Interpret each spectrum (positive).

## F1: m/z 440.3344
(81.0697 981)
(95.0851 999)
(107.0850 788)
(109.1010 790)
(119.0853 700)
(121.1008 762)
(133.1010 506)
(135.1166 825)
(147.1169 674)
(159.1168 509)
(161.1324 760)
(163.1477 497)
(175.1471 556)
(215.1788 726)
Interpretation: Best ion formula, uncertain: C25H46NO5+. A better scan would help confirm this. RT = 544 s.
Peaks:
81.0697 C6H9+
95.0851 C7H11+
107.0850 C8H11+
109.1010 C8H13+
119.0853 C9H11+
121.1008 C9H13+
133.1010 C10H13+
135.1166 C10H15+
147.1169 C11H15+
159.1168 C12H15+
161.1324 C12H17+
163.1477 C12H19+
215.1788 C16H23+

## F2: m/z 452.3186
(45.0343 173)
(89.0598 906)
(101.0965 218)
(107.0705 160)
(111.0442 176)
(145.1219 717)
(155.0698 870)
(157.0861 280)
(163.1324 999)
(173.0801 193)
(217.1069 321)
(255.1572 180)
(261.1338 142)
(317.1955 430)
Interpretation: Tentatively Bis[2-(2-butoxyethoxy)ethyl] hexandioate, CCCCOCCOCCOC(=O)CCCCC(=O)OCCOCCOCCCC (C22H42O8, [M+NH4]+). RT = 529 s.
Ranked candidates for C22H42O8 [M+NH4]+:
Bis[2-(2-butoxyethoxy)ethyl] hexandioate, CCCCOCCOCCOC(=O)CCCCC(=O)OCCOCCOCCCC 70%
not listed 30%
Peaks:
45.0343 C2H5O+
89.0598 C4H9O2+
101.0965 C6H13O+
107.0705 C4H11O3+
111.0442 C6H7O2+
145.1219 C8H17O2+
155.0698 C8H11O3+
157.0861 C8H13O3+
163.1324 C8H19O3+
173.0801 C8H13O4+
217.1069 C10H17O5+

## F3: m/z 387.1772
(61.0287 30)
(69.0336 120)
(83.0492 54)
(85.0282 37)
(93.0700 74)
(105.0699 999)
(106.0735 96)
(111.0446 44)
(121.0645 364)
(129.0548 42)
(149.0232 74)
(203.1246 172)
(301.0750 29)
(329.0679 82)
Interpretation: Ion C22H27O6+, likely [M+H]+ of C22H26O6; structure open. RT = 466 s.
Ranked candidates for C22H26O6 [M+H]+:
Cc1ccc(C2OC3COC(c4ccc(C)cc4)OC3C(C(O)CO)O2)cc1 34%
Cc1ccccc1C1(C)OC2COC(c3ccccc3)OC2C(C(O)CO)O1 11%
Cc1ccc(C2OCC(C(O)C(O)C3COC(c4ccc(C)cc4)O3)O2)cc1 6%
CC1(c2ccccc2)OC2COC(C)(c3ccccc3)OC2C(C(O)CO)O1 5%
Cc1ccc(C2OCC(C3OC(c4ccc(C)cc4)OC3C(O)CO)O2)cc1 4%
not listed 40%
Peaks:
69.0336 C4H5O+
83.0492 C5H7O+
93.0700 C7H9+
105.0699 C8H9+
111.0446 C6H7O2+
121.0645 C8H9O+
129.0548 C6H9O3+
149.0232 C8H5O3+

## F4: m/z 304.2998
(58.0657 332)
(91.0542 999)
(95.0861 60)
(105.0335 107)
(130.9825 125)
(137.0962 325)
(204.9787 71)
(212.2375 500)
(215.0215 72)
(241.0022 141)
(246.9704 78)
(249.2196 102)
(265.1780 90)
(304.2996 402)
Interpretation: The ion is C21H38N+. A better scan would help confirm this. RT = 490 s.
Peaks:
58.0657 C3H8N+
91.0542 C7H7+
95.0861 C7H11+
212.2375 C14H30N+ (loss of C7H8)
304.2996 C21H38N+ precursor

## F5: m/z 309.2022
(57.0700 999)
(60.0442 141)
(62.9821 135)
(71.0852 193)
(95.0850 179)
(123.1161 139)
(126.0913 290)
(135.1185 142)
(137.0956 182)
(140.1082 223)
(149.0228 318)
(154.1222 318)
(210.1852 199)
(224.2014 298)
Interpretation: Best ion formula, uncertain: C18H29O4+. The call may need more than this one scan. RT = 557 s

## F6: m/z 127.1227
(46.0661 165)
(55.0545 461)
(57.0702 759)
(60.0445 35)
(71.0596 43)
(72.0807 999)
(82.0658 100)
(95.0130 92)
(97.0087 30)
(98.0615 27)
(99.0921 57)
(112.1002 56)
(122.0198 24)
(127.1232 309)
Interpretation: Ion C7H15N2+, likely [M+H]+ of C7H14N2; structure open. RT = 471 s.
Peaks:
46.0661 C2H8N+ (loss of C5H7N)
55.0545 C4H7+ (loss of C3H8N2)
57.0702 C4H9+ (loss of C3H6N2)
71.0596 C3H7N2+ (loss of C4H8)
72.0807 C4H10N+ (loss of C3H5N)
82.0658 C5H8N+ (loss of C2H7N)
99.0921 C5H11N2+ (loss of C2H4)
127.1232 C7H15N2+ precursor

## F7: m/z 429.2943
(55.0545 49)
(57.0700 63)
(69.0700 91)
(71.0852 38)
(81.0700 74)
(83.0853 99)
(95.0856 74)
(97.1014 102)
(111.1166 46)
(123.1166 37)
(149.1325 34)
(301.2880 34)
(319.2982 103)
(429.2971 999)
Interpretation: Best ion formula, uncertain: C25H42NaO4+. This ion alone may not settle the call. RT = 604 s.
Peaks:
55.0545 C4H7+
57.0700 C4H9+
69.0700 C5H9+
71.0852 C5H11+
81.0700 C6H9+
83.0853 C6H11+
95.0856 C7H11+
97.1014 C7H13+
111.1166 C8H15+
123.1166 C9H15+
149.1325 C11H17+
429.2971 C25H42NaO4+ precursor

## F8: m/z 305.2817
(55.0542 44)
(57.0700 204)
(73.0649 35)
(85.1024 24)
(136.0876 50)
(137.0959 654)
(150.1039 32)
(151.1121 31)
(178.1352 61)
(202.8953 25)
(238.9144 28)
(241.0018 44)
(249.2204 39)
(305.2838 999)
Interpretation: Ion C21H37O+, likely [M+H]+ of C21H36O; structure open. RT = 461 s.
Peaks:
55.0542 C4H7+
57.0700 C4H9+
73.0649 C4H9O+
137.0959 C9H13O+ (loss of C12H24)
151.1121 C10H15O+ (loss of C11H22)
249.2204 C17H29O+ (loss of C4H8)
305.2838 C21H37O+ precursor

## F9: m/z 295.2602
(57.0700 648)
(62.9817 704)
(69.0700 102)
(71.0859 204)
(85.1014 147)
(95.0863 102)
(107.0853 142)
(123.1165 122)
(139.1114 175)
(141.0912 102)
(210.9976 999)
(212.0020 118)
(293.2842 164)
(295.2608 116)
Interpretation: Low-mass fragments fit 95.0863 C7H11+, 85.1014 C6H13+, 71.0859 C5H11+, 69.0700 C5H9+, 57.0700 C4H9+. Formula: undetermined. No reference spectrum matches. RT = 594 s

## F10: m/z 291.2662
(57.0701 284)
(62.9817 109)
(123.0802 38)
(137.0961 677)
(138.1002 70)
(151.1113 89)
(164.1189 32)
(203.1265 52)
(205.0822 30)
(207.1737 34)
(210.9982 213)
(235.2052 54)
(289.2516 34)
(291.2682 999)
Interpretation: Best ion formula, uncertain: C20H35O+. A better scan would help confirm this. RT = 450 s.
Peaks:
57.0701 C4H9+
123.0802 C8H11O+ (loss of C12H24)
137.0961 C9H13O+ (loss of C11H22)
151.1113 C10H15O+ (loss of C10H20)
207.1737 C14H23O+ (loss of C6H12)
235.2052 C16H27O+ (loss of C4H8)
291.2682 C20H35O+ precursor

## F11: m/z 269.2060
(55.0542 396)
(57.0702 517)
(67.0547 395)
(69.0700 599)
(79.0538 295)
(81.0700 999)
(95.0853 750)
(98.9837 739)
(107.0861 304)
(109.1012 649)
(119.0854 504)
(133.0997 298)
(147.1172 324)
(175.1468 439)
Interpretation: Low-mass fragments fit 109.1012 C8H13+, 107.0861 C8H11+, 95.0853 C7H11+, 81.0700 C6H9+, 79.0538 C6H7+, 69.0700 C5H9+, 67.0547 C5H7+, 57.0702 C4H9+, 55.0542 C4H7+. Formula: undetermined. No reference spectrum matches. RT = 516 s

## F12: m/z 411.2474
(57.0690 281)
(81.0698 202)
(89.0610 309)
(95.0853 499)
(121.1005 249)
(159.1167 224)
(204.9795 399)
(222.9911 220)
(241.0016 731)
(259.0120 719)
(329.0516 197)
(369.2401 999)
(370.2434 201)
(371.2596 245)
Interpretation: Best ion formula, uncertain: C24H36NaO4+. A better scan would help confirm this. RT = 592 s.
Peaks:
57.0690 C4H9+
81.0698 C6H9+
95.0853 C7H11+
121.1005 C9H13+
159.1167 C12H15+
369.2401 C22H34NaO3+ (loss of C2H2O)
371.2596 C24H35O3+ (loss of HNaO)

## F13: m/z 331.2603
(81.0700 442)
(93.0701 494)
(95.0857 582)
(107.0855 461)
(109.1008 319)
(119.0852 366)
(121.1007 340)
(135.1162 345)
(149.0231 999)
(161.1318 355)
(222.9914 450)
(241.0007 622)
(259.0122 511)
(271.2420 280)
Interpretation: The ion is C22H35O2+. RT = 543 s.
Peaks:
81.0700 C6H9+
93.0701 C7H9+
95.0857 C7H11+
107.0855 C8H11+
109.1008 C8H13+
119.0852 C9H11+
121.1007 C9H13+
135.1162 C10H15+ (loss of C12H20O2)
161.1318 C12H17+ (loss of C10H18O2)
271.2420 C20H31+ (loss of C2H4O2)

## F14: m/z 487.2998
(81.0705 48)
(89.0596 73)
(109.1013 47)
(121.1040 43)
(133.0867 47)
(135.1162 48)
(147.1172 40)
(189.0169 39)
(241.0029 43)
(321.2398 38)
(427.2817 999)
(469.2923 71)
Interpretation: Ion C27H44NaO6+, likely [M+Na]+ of C27H44O6; structure open. RT = 570 s.
Peaks:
81.0705 C6H9+
109.1013 C8H13+
135.1162 C10H15+
147.1172 C11H15+
427.2817 C25H40NaO4+ (loss of C2H4O2)
469.2923 C27H42NaO5+ (loss of H2O)

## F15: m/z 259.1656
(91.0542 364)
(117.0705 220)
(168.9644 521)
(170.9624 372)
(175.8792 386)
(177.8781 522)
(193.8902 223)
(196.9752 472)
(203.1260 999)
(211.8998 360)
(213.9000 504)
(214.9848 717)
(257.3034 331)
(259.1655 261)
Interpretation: Best ion formula, uncertain: C15H24NaO2+. This ion alone may not settle the call. Much of the strong signal is not assigned to this ion. RT = 475 s

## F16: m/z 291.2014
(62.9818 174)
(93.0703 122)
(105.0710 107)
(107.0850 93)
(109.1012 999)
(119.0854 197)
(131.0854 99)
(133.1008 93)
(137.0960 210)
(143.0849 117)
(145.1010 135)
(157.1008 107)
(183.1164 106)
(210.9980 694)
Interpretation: Formula: undetermined. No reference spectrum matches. RT = 597 s

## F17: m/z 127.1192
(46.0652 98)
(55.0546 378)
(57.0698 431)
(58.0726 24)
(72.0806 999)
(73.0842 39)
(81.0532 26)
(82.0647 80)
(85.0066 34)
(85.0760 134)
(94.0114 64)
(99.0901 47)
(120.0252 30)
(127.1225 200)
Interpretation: Low-mass fragments fit 46.0652 C2H8N+. Formula: undetermined. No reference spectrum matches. RT = 539 s

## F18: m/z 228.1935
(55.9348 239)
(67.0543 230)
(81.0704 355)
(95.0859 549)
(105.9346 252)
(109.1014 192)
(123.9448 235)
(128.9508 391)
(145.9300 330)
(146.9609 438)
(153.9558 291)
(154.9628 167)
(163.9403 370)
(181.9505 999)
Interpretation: Ion C13H26NO2+, likely [M+NH4]+ of C13H22O2; structure open. Much of the strong signal is not assigned to this ion. RT = 437 s

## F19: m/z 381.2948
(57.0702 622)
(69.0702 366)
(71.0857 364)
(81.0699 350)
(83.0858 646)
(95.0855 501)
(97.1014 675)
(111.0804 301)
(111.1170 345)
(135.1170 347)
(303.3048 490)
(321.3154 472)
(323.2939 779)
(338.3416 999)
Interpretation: Best ion formula, uncertain: C21H42NaO4+. The call may need more than this one scan. RT = 610 s.
Peaks:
57.0702 C4H9+
69.0702 C5H9+
71.0857 C5H11+
81.0699 C6H9+
83.0858 C6H11+
95.0855 C7H11+
97.1014 C7H13+
111.0804 C7H11O+
111.1170 C8H15+
135.1170 C10H15+

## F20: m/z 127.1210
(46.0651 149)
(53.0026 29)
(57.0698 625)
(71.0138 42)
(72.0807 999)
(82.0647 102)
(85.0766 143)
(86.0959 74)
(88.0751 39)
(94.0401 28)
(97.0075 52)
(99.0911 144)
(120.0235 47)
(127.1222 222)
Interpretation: Best ion formula, uncertain: C7H15N2+. RT = 479 s.
Ranked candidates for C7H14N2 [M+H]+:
CCN=C=NCC(C)C (in silico) 7%
N'-butyl-N-ethylmethanediimine, CCCCN=C=NCC 5%
not listed 88%
Peaks:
46.0651 C2H8N+ (loss of C5H7N)
57.0698 C4H9+ (loss of C3H6N2)
72.0807 C4H10N+ (loss of C3H5N)
82.0647 C5H8N+ (loss of C2H7N)
85.0766 C4H9N2+ (loss of C3H6)
86.0959 C5H12N+ (loss of C2H3N)
99.0911 C5H11N2+ (loss of C2H4)
127.1222 C7H15N2+ precursor

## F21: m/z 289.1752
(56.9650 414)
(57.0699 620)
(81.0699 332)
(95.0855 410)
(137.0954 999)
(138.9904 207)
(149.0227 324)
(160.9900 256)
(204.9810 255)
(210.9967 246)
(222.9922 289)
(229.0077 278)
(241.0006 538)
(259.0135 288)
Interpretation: Best ion formula, uncertain: C16H26NaO3+. RT = 517 s.
Peaks:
57.0699 C4H9+
81.0699 C6H9+
95.0855 C7H11+ (loss of C9H15NaO3)
137.0954 C9H13O+ (loss of C7H13NaO2)

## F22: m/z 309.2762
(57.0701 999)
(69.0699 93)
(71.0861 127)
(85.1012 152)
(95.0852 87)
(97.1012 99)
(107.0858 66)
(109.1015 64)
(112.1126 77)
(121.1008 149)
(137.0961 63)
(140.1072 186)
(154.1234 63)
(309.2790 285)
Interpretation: Ion C20H37O2+, likely [M+H]+ of C20H36O2; structure open. RT = 605 s.
Peaks:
57.0701 C4H9+
69.0699 C5H9+
71.0861 C5H11+
85.1012 C6H13+
95.0852 C7H11+
97.1012 C7H13+
107.0858 C8H11+
109.1015 C8H13+
121.1008 C9H13+ (loss of C11H24O2)
137.0961 C9H13O+ (loss of C11H24O)
309.2790 C20H37O2+ precursor

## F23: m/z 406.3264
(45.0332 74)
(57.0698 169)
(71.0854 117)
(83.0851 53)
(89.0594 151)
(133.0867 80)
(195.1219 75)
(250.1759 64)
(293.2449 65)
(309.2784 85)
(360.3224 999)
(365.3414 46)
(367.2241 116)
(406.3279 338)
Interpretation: Best ion formula, uncertain: C25H44NO3+. A better scan would help confirm this. RT = 612 s

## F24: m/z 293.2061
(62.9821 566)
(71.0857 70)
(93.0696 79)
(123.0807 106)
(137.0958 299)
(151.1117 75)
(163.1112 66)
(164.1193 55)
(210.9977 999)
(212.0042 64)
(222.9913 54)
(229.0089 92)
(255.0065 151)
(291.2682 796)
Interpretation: Best ion formula, uncertain: C16H30NaO3+. This ion alone may not settle the call. Much of the strong signal is not assigned to this ion. RT = 521 s

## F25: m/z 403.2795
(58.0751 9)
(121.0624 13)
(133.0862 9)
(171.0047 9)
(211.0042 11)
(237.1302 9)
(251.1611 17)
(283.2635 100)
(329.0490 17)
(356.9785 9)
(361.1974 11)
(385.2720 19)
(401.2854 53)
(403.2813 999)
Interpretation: Neutral losses: H2O to 385.2720. Low-mass fragments fit 133.0862 C6H13O3+. Formula: undetermined. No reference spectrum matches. RT = 496 s

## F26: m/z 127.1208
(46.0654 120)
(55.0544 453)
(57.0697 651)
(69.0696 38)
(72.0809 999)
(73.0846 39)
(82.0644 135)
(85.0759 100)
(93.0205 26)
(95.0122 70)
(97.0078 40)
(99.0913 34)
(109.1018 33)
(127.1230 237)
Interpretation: Neutral losses: C3H6 to 85.0759, C2H7N to 82.0644. Low-mass fragments fit 85.0759 C4H9N2+, 82.0644 C5H8N+, 57.0697 C4H9+, 46.0654 C2H8N+. Formula: undetermined. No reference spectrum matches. RT = 505 s

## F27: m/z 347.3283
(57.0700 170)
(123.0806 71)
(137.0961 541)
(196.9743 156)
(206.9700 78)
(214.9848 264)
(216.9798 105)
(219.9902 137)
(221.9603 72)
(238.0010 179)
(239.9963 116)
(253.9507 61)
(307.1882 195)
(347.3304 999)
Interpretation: Low-mass fragments fit 123.0806 C8H11O+, 57.0700 C4H9+. Formula: undetermined. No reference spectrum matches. RT = 502 s

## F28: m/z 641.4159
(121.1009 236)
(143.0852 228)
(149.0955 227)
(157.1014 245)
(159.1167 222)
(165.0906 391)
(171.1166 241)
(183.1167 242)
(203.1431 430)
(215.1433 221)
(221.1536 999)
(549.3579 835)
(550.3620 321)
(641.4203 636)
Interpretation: The ion is C42H57O5+. RT = 513 s.
Ranked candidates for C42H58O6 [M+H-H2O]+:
Fucoxanthin, CC(=O)OC1CC(C)(C)C(=C=CC(C)=CC=CC(C)=CC=CC=C(C)C=CC=C(C)C(=O)CC23OC2(C)CC(O)CC3(C)C)C(C)(O)C1 23%
not listed 77%
Peaks:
121.1009 C9H13+
143.0852 C11H11+
149.0955 C10H13O+
157.1014 C12H13+
159.1167 C12H15+
165.0906 C10H13O2+
171.1166 C13H15+
183.1167 C14H15+
203.1431 C14H19O+
215.1433 C15H19O+
221.1536 C14H21O2+
549.3579 C35H49O5+ (loss of C7H8)
641.4203 C42H57O5+ precursor

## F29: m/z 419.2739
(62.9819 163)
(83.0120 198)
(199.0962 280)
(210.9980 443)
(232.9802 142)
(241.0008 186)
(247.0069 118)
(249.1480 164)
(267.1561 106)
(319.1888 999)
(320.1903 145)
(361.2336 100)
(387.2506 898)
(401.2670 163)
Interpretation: Ion C23H40NaO5+, likely [M+Na]+ of C23H40O5; structure open. RT = 508 s.
Peaks:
83.0120 C4H3O2+
199.0962 C10H15O4+
249.1480 C15H21O3+ (loss of C8H19NaO2)
267.1561 C13H24NaO4+ (loss of C10H16O)
319.1888 C17H28NaO4+ (loss of C6H12O)
361.2336 C20H34NaO4+ (loss of C3H6O)
387.2506 C22H36NaO4+ (loss of CH4O)
401.2670 C23H38NaO4+ (loss of H2O)

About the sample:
Organism: Taonia atomaria
Mass spectrometer: LCMS-qTOF
Preparation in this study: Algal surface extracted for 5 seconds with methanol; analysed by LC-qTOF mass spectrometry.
This injection: material: algal surface extract; extract: methanol, 5 s surface rinse
Title: Taonia atomaria COHESION project surface extract
Accession: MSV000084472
